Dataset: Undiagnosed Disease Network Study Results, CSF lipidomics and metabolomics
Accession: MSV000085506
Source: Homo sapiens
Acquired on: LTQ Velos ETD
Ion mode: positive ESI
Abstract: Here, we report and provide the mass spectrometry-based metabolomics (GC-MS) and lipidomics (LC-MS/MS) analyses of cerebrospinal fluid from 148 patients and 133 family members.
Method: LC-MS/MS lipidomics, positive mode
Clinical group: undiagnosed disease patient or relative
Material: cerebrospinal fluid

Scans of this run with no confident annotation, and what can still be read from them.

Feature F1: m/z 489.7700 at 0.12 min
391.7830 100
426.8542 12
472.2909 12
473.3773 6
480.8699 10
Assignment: Reads as inorganic or metal-containing ion. This scan alone may not settle the call.

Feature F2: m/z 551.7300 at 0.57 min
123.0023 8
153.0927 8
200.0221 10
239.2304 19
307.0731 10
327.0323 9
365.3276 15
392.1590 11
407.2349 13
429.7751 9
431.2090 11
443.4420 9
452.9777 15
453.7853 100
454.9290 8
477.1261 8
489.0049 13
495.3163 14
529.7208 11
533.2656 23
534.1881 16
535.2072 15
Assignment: Reads as inorganic or metal-containing ion. This scan alone may not settle the call.

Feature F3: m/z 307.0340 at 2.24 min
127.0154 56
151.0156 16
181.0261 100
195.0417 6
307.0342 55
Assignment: Ion formula probably C7H17O9P2+. Another ion of the same compound would help confirm this.
Fragment ions: 127.0154 = C2H8O4P+; 151.0156 = C4H8O4P+; 181.0261 = C5H10O5P+; 195.0417 = C6H12O5P+; 307.0342 = precursor

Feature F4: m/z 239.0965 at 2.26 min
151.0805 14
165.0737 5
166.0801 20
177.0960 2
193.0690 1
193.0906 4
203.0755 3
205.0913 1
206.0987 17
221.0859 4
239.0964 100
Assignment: Mass differences fit H2O to 221.0859, 2 H2O to 203.0755, CH2O2 to 193.0906.

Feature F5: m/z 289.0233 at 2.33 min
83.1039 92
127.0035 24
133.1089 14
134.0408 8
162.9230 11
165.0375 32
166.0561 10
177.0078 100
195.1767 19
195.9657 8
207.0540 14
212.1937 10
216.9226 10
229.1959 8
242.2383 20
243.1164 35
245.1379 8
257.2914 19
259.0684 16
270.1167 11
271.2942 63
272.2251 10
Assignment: Composition C7H15O8P2+; not identified further. This scan alone may not settle the call. Some main peaks are unassigned, so the spectrum may be mixed.

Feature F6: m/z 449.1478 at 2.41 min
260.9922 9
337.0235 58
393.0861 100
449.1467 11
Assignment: Mass differences fit C4H8 to 393.0861. Tentative formulas, best first: C20H25N4O6S+ 0.65. If right, neutral C20H24N4O6S, [M+H]+. If C20H25N4O6S+: fragment formulas: 393.0861 C16H17N4O6S+, 337.0235 C12H9N4O6S+, 260.9922 C6H5N4O6S+.

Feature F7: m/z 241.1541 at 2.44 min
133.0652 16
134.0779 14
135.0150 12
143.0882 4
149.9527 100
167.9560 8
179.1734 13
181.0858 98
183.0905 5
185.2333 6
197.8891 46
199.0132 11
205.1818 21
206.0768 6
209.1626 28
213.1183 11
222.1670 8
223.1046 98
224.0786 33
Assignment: Ion formula probably C12H21N2O3+. Some main peaks are unassigned, so the spectrum may be mixed.

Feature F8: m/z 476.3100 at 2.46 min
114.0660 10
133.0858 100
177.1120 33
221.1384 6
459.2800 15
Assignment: Fragments with one fitting formula: 133.0858 C6H13O3+, 114.0660 C4H8N3O+. Commonly read as 133.0858 (polyethylene glycol unit), though other structures fit. Tentative formulas, best first: C22H48NNaO6P+ 0.18.

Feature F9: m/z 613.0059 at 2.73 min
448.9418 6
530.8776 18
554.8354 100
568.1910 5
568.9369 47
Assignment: Reads as inorganic or metal-containing ion.

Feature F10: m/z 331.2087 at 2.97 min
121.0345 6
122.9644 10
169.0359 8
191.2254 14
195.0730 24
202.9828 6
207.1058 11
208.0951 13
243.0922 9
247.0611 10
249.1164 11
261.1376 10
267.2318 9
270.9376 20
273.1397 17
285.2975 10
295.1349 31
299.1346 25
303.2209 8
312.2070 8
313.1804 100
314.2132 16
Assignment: Ion formula probably C15H32NaO6+. Another ion of the same compound would help confirm this.

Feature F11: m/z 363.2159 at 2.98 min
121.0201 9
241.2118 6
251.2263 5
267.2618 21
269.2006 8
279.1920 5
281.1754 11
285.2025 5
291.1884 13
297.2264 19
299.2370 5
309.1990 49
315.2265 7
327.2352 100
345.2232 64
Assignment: Composition C21H31O5+; not identified further. This scan alone may not settle the call. Some main peaks are unassigned, so the spectrum may be mixed.

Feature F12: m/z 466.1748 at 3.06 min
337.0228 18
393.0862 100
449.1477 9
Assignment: Tentative formulas, best first: C28H24N3O4+ 0.87. If C28H24N3O4+: main product ions: 449.1477 C28H21N2O4+, 393.0862 C24H13N2O4+.

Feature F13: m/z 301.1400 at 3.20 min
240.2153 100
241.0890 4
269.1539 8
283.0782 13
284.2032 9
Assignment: Composition C16H22NaO4+; not identified further. Another ion of the same compound would help confirm this.

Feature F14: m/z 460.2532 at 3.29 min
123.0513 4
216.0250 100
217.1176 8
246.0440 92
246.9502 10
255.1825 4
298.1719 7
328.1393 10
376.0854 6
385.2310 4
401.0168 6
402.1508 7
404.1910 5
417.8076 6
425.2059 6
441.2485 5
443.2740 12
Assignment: Ion formula probably C22H38NO9+. This scan alone may not settle the call.

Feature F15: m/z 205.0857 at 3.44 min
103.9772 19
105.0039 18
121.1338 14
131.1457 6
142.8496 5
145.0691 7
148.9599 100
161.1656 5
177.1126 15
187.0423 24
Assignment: Ion formula probably C12H13O3+. This scan alone may not settle the call. Some main peaks are unassigned, so the spectrum may be mixed.

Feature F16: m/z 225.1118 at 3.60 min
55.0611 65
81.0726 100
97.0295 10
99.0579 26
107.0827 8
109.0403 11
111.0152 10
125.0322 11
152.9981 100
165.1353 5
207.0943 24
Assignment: Ion formula probably C12H17O4+. This spectrum alone may not be enough to confirm it. Some main peaks are unassigned, so the spectrum may be mixed.

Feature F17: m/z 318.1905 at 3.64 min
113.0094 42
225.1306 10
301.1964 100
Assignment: Ion formula probably C15H28NO6+. This scan alone may not settle the call. Some main peaks are unassigned, so the spectrum may be mixed.

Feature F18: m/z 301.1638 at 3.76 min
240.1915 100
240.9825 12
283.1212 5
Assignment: Ion formula probably C15H25O6+. Another ion of the same compound would help confirm this. Some main peaks are unassigned, so the spectrum may be mixed.

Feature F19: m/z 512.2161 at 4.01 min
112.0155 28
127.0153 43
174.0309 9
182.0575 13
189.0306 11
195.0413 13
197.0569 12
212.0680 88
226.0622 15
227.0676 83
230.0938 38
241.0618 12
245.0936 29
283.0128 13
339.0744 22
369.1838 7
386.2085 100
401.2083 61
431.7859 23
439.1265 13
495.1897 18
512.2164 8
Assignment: Mass differences fit NH3 to 495.1897. Tentative formulas, best first: C21H40NO9P2+ 0.89. If C21H40NO9P2+: fragments: 495.1897 C21H37O9P2+, 439.1265 C17H29O9P2+, 401.2083 C20H34O6P+, 386.2085 C19H33NO5P+, 339.0744 C12H21O7P2+, 283.0128 C8H13O7P2+, 245.0936 C11H18O4P+, 241.0618 C11H14O4P+, 230.0938 C10H17NO3P+, 227.0676 C7H16O6P+, 226.0622 C10H13NO3P+, 212.0680 C6H15NO5P+, 197.0569 C6H14O5P+, 195.0413 C6H12O5P+, 189.0306 C7H10O4P+, 182.0575 C5H13NO4P+, 174.0309 C6H9NO3P+, 127.0153 C2H8O4P+.

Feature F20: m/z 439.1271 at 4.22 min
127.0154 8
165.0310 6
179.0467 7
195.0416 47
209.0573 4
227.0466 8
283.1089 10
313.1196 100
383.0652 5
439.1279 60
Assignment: Tentative formulas, best first: C17H29O9P2+ 0.57; C22H25NaO6P+ 0.31. If right, neutral C17H28O9P2, [M+H]+. If C17H29O9P2+: main product ions: 383.0652 C13H21O9P2+, 313.1196 C15H22O5P+, 283.1089 C14H20O4P+, 227.0466 C10H12O4P+, 209.0573 C7H14O5P+, 195.0416 C6H12O5P+, 179.0467 C6H12O4P+, 165.0310 C5H10O4P+, 127.0154 C2H8O4P+.

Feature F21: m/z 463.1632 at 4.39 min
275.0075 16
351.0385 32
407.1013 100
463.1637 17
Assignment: Mass differences fit C4H8 to 407.1013. Tentative formulas, best first: C20H33O8P2+ 0.47; C25H29NaO5P+ 0.08.

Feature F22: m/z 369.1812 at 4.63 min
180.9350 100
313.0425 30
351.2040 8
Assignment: Ion formula probably C21H25N2O4+. This scan alone may not settle the call. Some main peaks are unassigned, so the spectrum may be mixed.
